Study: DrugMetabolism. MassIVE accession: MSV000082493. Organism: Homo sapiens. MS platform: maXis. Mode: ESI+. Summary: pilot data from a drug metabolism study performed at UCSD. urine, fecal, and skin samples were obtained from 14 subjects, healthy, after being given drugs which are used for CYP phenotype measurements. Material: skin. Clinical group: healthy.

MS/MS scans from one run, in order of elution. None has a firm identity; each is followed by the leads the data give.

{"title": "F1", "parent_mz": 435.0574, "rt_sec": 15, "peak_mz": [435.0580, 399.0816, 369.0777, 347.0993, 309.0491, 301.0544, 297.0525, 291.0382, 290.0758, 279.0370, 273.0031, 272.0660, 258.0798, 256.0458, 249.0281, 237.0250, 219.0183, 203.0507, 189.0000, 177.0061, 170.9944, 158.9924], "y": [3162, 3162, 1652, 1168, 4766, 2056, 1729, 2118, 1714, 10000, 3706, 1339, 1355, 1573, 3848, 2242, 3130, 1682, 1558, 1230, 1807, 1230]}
Mass differences fit HCl to 399.0816, C6H10O5 to 273.0031.

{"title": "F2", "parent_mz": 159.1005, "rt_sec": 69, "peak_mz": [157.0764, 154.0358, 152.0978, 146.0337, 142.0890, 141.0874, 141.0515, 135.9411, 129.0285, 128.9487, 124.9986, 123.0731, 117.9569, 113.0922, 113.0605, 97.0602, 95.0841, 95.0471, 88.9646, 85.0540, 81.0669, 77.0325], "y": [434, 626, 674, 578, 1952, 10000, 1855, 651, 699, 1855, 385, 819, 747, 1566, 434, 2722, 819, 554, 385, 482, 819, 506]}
Ion formula probably C8H15O3+. A better scan would help confirm this.

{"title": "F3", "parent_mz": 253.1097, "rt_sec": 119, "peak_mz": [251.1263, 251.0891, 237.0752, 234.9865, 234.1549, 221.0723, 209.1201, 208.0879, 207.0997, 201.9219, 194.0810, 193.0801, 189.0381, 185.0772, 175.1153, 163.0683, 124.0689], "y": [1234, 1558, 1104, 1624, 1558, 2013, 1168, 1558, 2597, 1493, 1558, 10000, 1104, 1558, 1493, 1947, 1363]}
Mass differences fit CO2 to 209.1201, CH3NO to 208.0879.

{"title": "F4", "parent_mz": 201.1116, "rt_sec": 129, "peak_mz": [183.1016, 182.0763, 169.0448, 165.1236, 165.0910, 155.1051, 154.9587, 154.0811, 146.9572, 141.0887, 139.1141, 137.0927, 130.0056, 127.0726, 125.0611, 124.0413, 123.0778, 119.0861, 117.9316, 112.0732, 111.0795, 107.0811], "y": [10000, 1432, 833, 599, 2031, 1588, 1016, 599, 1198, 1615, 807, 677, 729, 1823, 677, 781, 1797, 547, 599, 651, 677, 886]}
Likely formula C10H16O4 ([M+H]+, ion C10H17O4+).
Assigned peaks: 183.1016 C10H15O3+ (H2O lost); 165.0910 C10H13O2+ (2 H2O lost); 155.1051 C9H15O2+ (CH2O2 lost); 141.0887 C8H13O2+ (C2H4O2 lost); 119.0861 C9H11+ (CH6O4 lost); 111.0795 C7H11O+ (C3H6O3 lost)

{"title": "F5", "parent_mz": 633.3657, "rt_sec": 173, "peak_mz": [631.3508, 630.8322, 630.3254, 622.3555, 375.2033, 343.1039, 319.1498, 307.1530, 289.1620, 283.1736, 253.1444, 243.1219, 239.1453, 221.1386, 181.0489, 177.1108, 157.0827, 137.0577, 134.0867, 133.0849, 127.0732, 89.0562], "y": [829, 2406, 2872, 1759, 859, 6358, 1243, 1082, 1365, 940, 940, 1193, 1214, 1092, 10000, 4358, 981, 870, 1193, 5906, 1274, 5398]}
Ranked ion formulas (unconfirmed): C35H53O10+ 0.13.

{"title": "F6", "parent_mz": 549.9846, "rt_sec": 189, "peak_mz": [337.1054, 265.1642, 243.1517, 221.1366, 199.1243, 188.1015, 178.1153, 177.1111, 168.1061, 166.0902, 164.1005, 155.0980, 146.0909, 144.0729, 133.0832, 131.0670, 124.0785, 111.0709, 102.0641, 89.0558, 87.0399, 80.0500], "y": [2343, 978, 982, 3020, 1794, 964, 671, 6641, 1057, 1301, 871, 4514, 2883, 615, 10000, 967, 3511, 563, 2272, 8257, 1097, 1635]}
By mass alone: 102.0641 C3H8N3O+, 80.0500 C5H6N+.

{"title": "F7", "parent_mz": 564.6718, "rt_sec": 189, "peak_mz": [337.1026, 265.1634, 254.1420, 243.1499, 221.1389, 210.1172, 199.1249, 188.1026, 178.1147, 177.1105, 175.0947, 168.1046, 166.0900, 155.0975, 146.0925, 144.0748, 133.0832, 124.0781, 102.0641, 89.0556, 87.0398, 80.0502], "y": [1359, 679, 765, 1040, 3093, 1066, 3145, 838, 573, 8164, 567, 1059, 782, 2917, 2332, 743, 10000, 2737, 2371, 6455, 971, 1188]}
By mass alone: 144.0748 C5H10N3O2+, 102.0641 C3H8N3O+, 80.0502 C5H6N+.

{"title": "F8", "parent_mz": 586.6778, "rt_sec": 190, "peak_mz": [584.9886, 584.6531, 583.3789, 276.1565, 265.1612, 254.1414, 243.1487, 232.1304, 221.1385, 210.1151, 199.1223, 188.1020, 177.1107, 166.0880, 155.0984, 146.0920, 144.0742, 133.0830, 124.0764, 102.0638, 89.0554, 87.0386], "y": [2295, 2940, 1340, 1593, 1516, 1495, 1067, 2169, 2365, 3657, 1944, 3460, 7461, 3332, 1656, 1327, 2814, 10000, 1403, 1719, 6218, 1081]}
By mass alone: 124.0764 C7H10NO+.
